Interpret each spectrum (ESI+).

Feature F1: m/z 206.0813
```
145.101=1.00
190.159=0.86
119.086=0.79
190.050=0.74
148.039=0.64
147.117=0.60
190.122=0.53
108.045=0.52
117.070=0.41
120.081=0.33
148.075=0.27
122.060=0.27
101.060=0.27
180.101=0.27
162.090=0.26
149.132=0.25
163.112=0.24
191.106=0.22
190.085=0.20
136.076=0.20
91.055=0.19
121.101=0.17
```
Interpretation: Best ion formula, uncertain: C11H12NO3+. This scan alone may not settle the call. Eluted at 8.6 min.

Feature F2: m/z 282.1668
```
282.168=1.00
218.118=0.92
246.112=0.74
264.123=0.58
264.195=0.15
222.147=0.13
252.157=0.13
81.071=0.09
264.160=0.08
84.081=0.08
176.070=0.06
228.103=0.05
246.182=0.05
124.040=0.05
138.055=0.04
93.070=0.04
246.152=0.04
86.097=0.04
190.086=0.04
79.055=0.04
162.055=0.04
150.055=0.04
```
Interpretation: Neutral losses: CH2O to 252.157, C2H4O2 to 222.147. By mass alone: 84.081 C5H10N+. Eluted at 8.6 min.

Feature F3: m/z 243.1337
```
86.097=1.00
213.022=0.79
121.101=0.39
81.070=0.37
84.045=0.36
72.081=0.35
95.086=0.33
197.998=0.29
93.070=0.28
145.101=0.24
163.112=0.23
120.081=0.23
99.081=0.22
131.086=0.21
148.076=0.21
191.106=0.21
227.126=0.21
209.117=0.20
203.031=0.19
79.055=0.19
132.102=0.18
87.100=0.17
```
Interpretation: Ion C11H19N2O4+, likely [M+H]+ of C11H18N2O4; structure open. This scan alone may not settle the call. Eluted at 8.6 min.
Ranked candidates for C11H18N2O4 [M+H]+: PyroglutamylIsoleucine, CCC(C)C(NC(=O)C1CCC(=O)N1)C(=O)O (4%); CC(C)CC1NC(=O)C(CCC(=O)O)NC1=O (3%); Pyroglutamylleucine, CC(C)CC(NC(=O)C1CCC(=O)N1)C(=O)O (3%); other (90%)

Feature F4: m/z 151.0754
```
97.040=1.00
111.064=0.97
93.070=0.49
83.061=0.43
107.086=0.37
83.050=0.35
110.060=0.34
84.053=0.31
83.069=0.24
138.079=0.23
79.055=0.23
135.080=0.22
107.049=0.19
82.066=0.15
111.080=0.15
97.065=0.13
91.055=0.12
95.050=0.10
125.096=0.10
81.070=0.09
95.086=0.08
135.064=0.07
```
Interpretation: Assigned ions: 107.086 C8H11+, 93.070 C7H9+, 83.050 C5H7O+, 79.055 C6H7+. Best ion formula, uncertain: C9H11O2+. Eluted at 8.6 min.

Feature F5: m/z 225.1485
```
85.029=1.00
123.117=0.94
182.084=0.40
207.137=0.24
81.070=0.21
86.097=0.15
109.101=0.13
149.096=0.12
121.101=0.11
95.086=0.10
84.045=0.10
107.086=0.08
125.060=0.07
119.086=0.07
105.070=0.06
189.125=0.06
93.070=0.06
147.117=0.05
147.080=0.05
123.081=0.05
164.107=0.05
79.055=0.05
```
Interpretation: By mass alone: 123.117 C9H15+, 85.029 C4H5O2+, 81.070 C6H9+. Eluted at 8.6 min.

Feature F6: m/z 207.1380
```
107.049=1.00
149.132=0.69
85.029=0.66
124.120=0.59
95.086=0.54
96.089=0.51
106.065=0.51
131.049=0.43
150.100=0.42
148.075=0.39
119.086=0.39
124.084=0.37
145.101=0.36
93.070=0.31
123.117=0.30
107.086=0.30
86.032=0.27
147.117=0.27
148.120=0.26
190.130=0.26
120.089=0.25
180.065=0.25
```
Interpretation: Peaks explained: 149.132 C11H17+, 107.049 C7H7O+. Ion C13H19O2+, likely [M+H]+ of C13H18O2; structure open. Eluted at 8.7 min.
Ranked candidates for C13H18O2 [M+H]+: Benzyl hexanoate, CCCCCC(=O)OCc1ccccc1 (25%); 4-(4-hydroxy-2,6,6-trimethylcyclohexen-1-yl)but-3-yn-2-one, CC(=O)C#CC1=C(C)CC(O)CC1(C)C (6%); other (69%)

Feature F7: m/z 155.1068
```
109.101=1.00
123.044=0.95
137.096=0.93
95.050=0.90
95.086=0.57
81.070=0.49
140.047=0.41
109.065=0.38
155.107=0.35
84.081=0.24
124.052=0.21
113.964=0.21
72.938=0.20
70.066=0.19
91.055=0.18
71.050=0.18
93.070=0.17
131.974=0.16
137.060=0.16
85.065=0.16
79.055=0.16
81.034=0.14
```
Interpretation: Neutral losses: H2O to 137.096, CH2O2 to 109.101, C2H6O to 109.065, C2H4O2 to 95.086. By mass alone: 137.096 C9H13O+, 109.101 C8H13+, 95.050 C6H7O+. Eluted at 8.7 min.

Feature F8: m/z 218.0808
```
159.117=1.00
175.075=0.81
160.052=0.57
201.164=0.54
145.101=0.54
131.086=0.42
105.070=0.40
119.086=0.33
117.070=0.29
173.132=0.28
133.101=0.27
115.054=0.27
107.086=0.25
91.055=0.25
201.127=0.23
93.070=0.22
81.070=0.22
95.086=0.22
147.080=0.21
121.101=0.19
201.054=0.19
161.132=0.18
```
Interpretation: Best ion formula, uncertain: C12H12NO3+. Another ion of the same compound would help confirm this. Eluted at 8.7 min.

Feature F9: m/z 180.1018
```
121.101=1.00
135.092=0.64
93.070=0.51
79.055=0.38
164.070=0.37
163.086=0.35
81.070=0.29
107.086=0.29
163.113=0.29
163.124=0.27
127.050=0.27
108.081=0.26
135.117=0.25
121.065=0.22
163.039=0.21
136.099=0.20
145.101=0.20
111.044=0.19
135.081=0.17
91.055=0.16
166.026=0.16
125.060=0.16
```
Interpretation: Assigned ions: 164.070 C9H10NO2+, 121.101 C9H13+, 93.070 C7H9+, 79.055 C6H7+. Ion C10H14NO2+, likely [M+H]+ of C10H13NO2; structure open. Eluted at 8.7 min.

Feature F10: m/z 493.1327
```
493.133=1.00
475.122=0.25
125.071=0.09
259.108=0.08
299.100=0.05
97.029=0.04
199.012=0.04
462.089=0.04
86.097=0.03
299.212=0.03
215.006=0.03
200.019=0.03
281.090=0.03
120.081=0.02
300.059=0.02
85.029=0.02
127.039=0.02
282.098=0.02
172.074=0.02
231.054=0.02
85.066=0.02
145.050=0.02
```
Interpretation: By mass alone: 125.071 C6H9N2O+, 97.029 C5H5O2+, 86.097 C5H12N+. Eluted at 8.7 min.

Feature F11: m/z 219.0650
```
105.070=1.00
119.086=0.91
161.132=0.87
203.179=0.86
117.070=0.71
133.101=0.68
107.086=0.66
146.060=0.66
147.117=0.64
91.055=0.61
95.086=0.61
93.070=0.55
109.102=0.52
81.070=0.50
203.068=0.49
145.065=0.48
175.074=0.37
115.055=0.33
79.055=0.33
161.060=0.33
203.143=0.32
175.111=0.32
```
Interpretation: Fragment formulas: 119.086 C9H11+, 117.070 C9H9+, 105.070 C8H9+. Best ion formula, uncertain: C12H11O4+. Eluted at 8.7 min.

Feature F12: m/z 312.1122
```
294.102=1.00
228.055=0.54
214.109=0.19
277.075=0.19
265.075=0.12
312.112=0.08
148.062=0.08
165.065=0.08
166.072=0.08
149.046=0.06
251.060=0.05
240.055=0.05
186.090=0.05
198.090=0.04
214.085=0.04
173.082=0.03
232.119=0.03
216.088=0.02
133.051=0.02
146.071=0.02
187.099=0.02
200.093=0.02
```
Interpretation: Assigned ions: 294.102 C12H16N5O2S+, 277.075 C12H13N4O2S+, 228.055 C7H10N5O2S+, 214.109 C11H12N5+. Ion C12H18N5O3S+, likely [M+H]+ of C12H17N5O3S; structure open. Eluted at 8.7 min.

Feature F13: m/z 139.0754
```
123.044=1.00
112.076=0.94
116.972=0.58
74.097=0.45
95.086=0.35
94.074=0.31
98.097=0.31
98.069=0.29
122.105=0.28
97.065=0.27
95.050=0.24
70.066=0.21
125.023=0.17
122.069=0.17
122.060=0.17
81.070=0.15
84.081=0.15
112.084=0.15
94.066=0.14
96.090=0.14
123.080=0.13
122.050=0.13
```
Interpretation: Neutral losses: NH3 to 122.050, C2H2O to 97.065, CO2 to 95.086. By mass alone: 123.044 C7H7O2+, 97.065 C6H9O+, 95.086 C7H11+. Eluted at 8.7 min.

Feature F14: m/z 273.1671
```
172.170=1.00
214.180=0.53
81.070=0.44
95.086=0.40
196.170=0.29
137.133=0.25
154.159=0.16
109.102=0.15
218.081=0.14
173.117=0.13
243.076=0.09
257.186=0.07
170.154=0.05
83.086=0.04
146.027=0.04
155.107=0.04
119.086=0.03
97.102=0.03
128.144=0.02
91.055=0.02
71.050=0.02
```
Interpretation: Best ion formula, uncertain: C12H26NaO5+. Another ion of the same compound would help confirm this. Much of the strong signal is not assigned to this ion. Eluted at 8.7 min.

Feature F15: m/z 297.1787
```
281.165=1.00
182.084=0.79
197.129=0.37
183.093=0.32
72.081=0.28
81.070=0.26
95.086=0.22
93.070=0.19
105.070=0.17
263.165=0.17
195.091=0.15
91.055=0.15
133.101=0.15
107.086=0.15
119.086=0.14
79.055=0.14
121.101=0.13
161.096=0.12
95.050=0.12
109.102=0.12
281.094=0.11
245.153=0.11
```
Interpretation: Best ion formula, uncertain: C13H26N2NaO4+. Another ion of the same compound would help confirm this. Eluted at 8.7 min.

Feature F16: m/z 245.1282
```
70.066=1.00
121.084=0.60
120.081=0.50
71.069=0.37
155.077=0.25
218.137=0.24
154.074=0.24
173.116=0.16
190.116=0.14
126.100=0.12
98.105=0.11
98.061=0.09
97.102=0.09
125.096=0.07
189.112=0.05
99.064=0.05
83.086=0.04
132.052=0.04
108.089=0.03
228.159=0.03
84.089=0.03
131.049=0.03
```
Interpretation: Fragment formulas: 120.081 C8H10N+, 98.061 C5H8NO+, 97.102 C7H13+, 70.066 C4H8N+. [M+H]+ of C14H16N2O2; probably cyclo(L-Phe-D-Pro), O=C1NC(Cc2ccccc2)C(=O)N2CCCC12 or a near isomer. Much of the strong signal is not assigned to this ion. Eluted at 8.7 min.

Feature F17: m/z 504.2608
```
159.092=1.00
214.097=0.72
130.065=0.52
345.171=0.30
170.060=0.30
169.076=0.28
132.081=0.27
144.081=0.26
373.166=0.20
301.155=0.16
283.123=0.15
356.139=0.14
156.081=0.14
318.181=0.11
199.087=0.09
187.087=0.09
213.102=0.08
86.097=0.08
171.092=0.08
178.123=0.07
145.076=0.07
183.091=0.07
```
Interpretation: Fragments: 345.171 C21H21N4O+, 214.097 C12H12N3O+, 170.060 C11H8NO+, 169.076 C11H9N2+, 159.092 C10H11N2+, 130.065 C9H8N+. Tentatively CC(C)CC(NC(=O)C(Cc1c[nH]c2ccccc12)NC(=O)C(N)Cc1c[nH]c2ccccc12)C(=O)O or a related isomer (C28H33N5O4, [M+H]+). Eluted at 8.8 min.
Ranked candidates for C28H33N5O4 [M+H]+: CC(C)CC(NC(=O)C(Cc1c[nH]c2ccccc12)NC(=O)C(N)Cc1c[nH]c2ccccc12)C(=O)O (32%); CCC(C)C(NC(=O)C(Cc1c[nH]c2ccccc12)NC(=O)C(N)Cc1c[nH]c2ccccc12)C(=O)O (15%); other (53%)

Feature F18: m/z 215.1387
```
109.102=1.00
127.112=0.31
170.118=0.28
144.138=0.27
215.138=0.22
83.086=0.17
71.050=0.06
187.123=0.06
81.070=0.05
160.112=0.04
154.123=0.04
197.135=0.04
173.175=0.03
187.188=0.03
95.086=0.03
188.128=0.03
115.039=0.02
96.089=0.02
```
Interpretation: Peaks explained: 170.118 C9H16NO2+, 144.138 C8H18NO+, 127.112 C8H15O+, 109.102 C8H13+. Ion C10H19N2O3+, likely [M+H]+ of C10H18N2O3; structure open. Eluted at 8.8 min.

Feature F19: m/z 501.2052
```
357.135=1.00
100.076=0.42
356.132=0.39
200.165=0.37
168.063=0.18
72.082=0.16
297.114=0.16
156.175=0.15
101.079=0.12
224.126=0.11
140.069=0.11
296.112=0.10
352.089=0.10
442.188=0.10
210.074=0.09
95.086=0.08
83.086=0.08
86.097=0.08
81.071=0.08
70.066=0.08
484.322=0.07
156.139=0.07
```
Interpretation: Ion C20H34N2NaO11+, likely [M+Na]+ of C20H34N2O11; structure open. This scan alone may not settle the call. Eluted at 8.8 min.

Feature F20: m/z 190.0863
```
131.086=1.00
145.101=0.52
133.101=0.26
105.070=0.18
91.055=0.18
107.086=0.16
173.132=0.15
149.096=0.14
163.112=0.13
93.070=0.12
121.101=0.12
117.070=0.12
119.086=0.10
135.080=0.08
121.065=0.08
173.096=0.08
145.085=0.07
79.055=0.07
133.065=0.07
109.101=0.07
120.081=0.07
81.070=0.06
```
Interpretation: Peaks explained: 131.086 C10H11+, 107.086 C8H11+, 105.070 C8H9+, 91.055 C7H7+. Best ion formula, uncertain: C11H12NO2+. Eluted at 8.8 min.

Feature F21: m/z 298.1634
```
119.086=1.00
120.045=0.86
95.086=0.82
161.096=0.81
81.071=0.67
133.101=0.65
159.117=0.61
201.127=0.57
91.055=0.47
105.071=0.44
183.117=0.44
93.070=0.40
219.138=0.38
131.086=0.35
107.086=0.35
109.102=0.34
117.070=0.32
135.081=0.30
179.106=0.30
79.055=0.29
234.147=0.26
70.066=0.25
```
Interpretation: Best ion formula, uncertain: C13H25NNaO5+. Another ion of the same compound would help confirm this. Eluted at 8.8 min.

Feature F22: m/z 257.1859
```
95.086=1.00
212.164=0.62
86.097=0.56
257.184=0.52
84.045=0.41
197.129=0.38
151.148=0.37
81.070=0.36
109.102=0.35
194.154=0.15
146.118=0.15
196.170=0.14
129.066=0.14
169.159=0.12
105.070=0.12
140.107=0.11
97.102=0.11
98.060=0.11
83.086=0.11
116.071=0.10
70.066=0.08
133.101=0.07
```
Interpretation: Formula candidates: C13H25N2O3+ (score 0.83, explains 97%). Top candidate: [M+H]+ of C13H24N2O3. If C13H25N2O3+: assigned ions: 212.164 C12H22NO2+, 197.129 C10H17N2O2+, 151.148 C11H19+, 95.086 C7H11+, 86.097 C5H12N+, 84.045 C4H6NO+. Neutral losses: CH3NO to 212.164. Eluted at 8.8 min.

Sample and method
Organism or sample type: Streptomyces scabies
Acquired on: Q Exactive
Extract: methanol
Genotype: wild type
Medium: OBA
Data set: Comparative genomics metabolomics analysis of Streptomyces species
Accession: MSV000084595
